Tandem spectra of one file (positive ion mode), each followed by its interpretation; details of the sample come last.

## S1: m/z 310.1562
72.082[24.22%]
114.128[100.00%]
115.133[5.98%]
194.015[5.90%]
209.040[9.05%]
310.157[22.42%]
By mass alone: 114.128 C7H16N+, 72.082 C4H10N+. Formula candidates: C23H20N+ (63% of fragment height). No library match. It comes off at 6.8 min.

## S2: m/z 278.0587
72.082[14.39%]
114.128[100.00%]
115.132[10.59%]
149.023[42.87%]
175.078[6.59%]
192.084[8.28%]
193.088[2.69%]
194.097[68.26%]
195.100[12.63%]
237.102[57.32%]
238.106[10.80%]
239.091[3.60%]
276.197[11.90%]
By mass alone: 72.082 C4H10N+. Formula: undetermined. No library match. It comes off at 7.6 min.

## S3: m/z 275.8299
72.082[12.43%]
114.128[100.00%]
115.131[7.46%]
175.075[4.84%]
By mass alone: 72.082 C4H10N+. Formula: undetermined. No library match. It comes off at 6.2 min.

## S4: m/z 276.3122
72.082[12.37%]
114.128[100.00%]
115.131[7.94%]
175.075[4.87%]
By mass alone: 72.082 C4H10N+. Formula: undetermined. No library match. It comes off at 6.2 min.

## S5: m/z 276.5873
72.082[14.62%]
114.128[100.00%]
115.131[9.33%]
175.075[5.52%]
By mass alone: 72.082 C4H10N+. Formula: undetermined. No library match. It comes off at 6.2 min.

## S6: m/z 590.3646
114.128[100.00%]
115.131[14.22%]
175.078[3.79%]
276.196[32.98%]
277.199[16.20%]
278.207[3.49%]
By mass alone: 114.128 C7H16N+. Formula candidates: C26H57NO11P+ (82% of fragment height). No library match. It comes off at 6.2 min.

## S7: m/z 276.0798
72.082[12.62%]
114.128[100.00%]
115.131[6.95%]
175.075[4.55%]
By mass alone: 72.082 C4H10N+. Formula: undetermined. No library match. It comes off at 6.2 min.

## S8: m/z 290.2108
72.082[9.76%] <C4H10N+>
90.977[21.30%]
114.128[71.34%] <C7H16N+>
115.132[4.08%]
120.093[2.98%]
147.082[4.68%] <C10H11O+>
161.063[2.95%]
161.098[5.66%] <C11H13O+>
189.091[100.00%] <C12H13O2+>
190.097[17.91%]
220.938[3.35%]
290.212[32.86%] <C18H28NO2+ (precursor)>
Ion formula probably C18H28NO2+. (p = 0.56). It comes off at 7.1 min.

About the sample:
Study organism: Law enforcement seizures, Powder
Preparation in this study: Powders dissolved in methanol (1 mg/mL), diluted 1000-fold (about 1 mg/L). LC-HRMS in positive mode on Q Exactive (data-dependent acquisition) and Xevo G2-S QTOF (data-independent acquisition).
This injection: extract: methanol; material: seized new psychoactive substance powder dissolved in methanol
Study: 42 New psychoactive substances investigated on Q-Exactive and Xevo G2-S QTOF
